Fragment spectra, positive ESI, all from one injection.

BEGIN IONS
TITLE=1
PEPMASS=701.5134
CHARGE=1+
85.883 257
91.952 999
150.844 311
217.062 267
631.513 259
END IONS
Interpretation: Composition C41H74KO6+; not identified further. Another ion of the same compound would help confirm this. Some main peaks are unassigned, so the spectrum may be mixed. Observed at 924 s. Collision energy 27.5.

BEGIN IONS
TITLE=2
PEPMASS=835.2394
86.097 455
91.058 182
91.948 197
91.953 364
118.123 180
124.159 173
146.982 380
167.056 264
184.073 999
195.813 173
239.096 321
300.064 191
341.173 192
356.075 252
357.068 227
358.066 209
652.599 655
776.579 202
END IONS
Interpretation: Low-mass fragments fit 118.123 C6H16NO+, 86.097 C5H12N+. Observed at 872 s. Collision energy 27.5.

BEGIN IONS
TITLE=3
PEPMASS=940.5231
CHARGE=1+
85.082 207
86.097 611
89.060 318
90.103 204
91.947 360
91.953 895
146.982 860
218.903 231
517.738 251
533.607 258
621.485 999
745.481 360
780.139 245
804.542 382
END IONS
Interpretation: Low-mass fragments fit 90.103 C3H12N3+, 89.060 C4H9O2+, 86.097 C5H12N+. Observed at 495 s. Collision energy 27.5.

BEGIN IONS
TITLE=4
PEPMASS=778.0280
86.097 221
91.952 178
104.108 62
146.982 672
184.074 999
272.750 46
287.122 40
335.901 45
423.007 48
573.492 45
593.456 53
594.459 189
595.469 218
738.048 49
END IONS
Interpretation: Low-mass fragments fit 104.108 C5H14NO+, 86.097 C5H12N+. Observed at 453 s. Collision energy 27.5.

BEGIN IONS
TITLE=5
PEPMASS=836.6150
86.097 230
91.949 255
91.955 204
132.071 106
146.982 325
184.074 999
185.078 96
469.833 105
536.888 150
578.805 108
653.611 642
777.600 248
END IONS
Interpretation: Likely the lipid PC 40:5 (C48H86NO8P, [M+H]+). Confidence 0.89. Observed at 971 s. Collision energy 27.5.

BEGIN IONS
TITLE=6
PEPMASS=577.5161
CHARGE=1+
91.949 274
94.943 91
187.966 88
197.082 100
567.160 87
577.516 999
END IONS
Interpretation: Likely inorganic or metal-containing ion. Confidence 0.65. Observed at 999 s. Collision energy 27.5.

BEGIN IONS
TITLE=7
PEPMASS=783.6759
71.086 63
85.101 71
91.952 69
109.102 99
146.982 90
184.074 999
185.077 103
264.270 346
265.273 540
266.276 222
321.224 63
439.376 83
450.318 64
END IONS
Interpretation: Low-mass fragments fit 109.102 C8H13+, 85.101 C6H13+, 71.086 C5H11+. Observed at 979 s. Collision energy 27.5.

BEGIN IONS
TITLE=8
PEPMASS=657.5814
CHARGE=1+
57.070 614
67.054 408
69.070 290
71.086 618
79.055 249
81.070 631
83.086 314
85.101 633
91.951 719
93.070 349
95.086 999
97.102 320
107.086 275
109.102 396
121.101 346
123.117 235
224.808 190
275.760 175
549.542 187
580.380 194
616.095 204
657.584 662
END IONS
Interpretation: Ion formula probably C43H77O4+. Observed at 763 s. Collision energy 27.5.

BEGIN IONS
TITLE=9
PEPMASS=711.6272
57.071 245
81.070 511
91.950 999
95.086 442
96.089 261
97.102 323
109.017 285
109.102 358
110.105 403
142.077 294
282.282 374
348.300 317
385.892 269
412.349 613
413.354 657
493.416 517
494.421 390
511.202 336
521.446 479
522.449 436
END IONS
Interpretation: Low-mass fragments fit 109.102 C8H13+, 97.102 C7H13+, 95.086 C7H11+, 81.070 C6H9+, 57.071 C4H9+. Observed at 1002 s. Collision energy 27.5.

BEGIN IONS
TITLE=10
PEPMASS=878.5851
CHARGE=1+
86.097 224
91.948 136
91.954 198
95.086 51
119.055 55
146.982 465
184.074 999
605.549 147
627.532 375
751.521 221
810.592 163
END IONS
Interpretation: Low-mass fragments fit 95.086 C7H11+, 86.097 C5H12N+. Observed at 857 s. Collision energy 27.5.

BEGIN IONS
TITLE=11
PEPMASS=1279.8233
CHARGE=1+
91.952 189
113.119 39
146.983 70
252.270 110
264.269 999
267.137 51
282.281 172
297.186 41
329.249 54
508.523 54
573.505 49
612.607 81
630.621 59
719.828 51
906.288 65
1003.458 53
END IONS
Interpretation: C65H119N2O22+; most likely C65H118N2O22 as [M+H]+. No structure assigned. Confidence 0.75. Observed at 766 s. Collision energy 27.5.
Chance of each structure for C65H118N2O22 [M+H]+: CCCCCCCCC=CCCCCCCCCCCCCCC(=O)NC(COC1OC(CO)C(OC2OC(CO)C(O)C(OC3(C(=O)O)CC(O)C(NC(=O)CO)C(C(O)C(O)CO)O3)C2O)C(O)C1O)C(O)C=CCCCCCCCCCCCCC, p=0.14; other, p=0.86

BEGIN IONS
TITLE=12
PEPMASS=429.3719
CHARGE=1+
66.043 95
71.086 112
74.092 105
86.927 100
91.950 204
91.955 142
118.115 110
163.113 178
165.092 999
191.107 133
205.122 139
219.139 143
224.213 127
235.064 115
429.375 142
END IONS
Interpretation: Ion formula probably C29H49O2+. Confidence 0.55. Observed at 992 s. Collision energy 27.5.

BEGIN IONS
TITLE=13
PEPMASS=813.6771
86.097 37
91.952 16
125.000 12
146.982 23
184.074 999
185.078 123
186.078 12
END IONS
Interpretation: Likely the lipid SM 42:3;O2 (C47H91N2O6P, [M+H]+). What was isolated is the M+2 isotope of that ion. Confidence 0.76. The spectrum may be mixed. Observed at 814 s. Collision energy 27.5.

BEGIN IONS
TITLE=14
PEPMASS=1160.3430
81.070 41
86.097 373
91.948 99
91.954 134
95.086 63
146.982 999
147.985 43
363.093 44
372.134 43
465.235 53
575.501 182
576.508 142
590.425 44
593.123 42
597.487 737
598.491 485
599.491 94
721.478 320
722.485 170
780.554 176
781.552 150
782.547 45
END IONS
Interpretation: Low-mass fragments fit 95.086 C7H11+, 86.097 C5H12N+. Observed at 553 s. Collision energy 27.5.

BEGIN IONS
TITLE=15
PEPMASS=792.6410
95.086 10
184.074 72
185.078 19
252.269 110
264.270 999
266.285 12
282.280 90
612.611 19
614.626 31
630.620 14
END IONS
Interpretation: Ion formula probably C44H89NO8P+. What was isolated is the M+2 isotope of that ion. Confidence 0.56. The spectrum may be mixed. Observed at 924 s. Collision energy 27.5.

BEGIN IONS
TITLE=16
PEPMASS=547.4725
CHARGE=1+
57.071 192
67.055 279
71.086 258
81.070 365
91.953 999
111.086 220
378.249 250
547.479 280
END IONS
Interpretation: Main product ions: 81.070 C6H9+, 71.086 C5H11+, 67.055 C5H7+, 57.071 C4H9+. Ion formula probably C35H63O4+. Some main peaks are unassigned, so the spectrum may be mixed. Observed at 1013 s. Collision energy 27.5.

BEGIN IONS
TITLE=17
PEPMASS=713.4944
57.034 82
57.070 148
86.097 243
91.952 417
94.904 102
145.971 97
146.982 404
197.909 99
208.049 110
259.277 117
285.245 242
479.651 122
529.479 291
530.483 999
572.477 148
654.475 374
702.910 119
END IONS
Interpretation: Precursor loses C2H8NO4P to 572.477. Low-mass fragments fit 86.097 C5H12N+, 57.070 C4H9+, 57.034 C3H5O+. Observed at 456 s. Collision energy 27.5.

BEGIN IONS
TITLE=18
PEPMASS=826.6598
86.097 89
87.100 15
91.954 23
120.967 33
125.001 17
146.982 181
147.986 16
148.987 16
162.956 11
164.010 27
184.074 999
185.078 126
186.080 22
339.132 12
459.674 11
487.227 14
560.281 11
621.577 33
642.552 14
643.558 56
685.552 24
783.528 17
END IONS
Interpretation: C48H93NO7P+; most likely C48H92NO7P as [M+H]+. No structure assigned. Likely class: Glycerophospholipids. Confidence 0.85. The spectrum may be mixed. Observed at 855 s. Collision energy 27.5.

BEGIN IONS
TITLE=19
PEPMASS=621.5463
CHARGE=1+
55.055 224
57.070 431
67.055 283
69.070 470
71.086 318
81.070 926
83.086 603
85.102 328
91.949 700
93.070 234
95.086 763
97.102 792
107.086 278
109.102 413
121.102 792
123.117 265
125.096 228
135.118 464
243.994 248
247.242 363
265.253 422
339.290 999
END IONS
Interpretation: Main product ions: 339.290 C21H39O3+, 97.102 C7H13+, 81.070 C6H9+. C39H73O5+; most likely C39H72O5 as [M+H]+. No structure assigned. Likely class: Glycerolipids. Confidence 0.97. Observed at 885 s. Collision energy 27.5.

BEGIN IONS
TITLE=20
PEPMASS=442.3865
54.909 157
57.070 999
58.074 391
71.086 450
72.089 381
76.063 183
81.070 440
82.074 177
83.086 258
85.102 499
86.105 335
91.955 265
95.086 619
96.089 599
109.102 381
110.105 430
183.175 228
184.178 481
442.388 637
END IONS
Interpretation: Low-mass fragments fit 109.102 C8H13+, 95.086 C7H11+, 85.102 C6H13+, 83.086 C6H11+, 81.070 C6H9+, 71.086 C5H11+, 57.070 C4H9+. Observed at 991 s. Collision energy 27.5.

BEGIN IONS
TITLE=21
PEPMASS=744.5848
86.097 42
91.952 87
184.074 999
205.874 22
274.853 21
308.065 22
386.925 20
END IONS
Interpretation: Ranked ion formulas (unconfirmed): C42H83NO7P+ 0.14. Observed at 657 s. Collision energy 27.5.

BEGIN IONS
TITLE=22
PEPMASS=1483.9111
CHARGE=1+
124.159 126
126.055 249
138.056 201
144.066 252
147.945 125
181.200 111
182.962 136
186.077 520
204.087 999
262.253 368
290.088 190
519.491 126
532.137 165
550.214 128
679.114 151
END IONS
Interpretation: Low-mass fragments fit 144.066 C6H10NO3+, 138.056 C7H8NO2+. Observed at 796 s. Collision energy 27.5.

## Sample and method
Organism or sample type: Mus musculus
MS platform: Thermo Q Exactive Orbitrap
Sample metadata: medium: linoleic acid-enriched diet; material: blood plasma; treatment: dimethyl fumarate; chromatography: Reversed phase; Thermo Acclaim C30 (150 x 2.1mm,3um); sample source: Plasma
Title: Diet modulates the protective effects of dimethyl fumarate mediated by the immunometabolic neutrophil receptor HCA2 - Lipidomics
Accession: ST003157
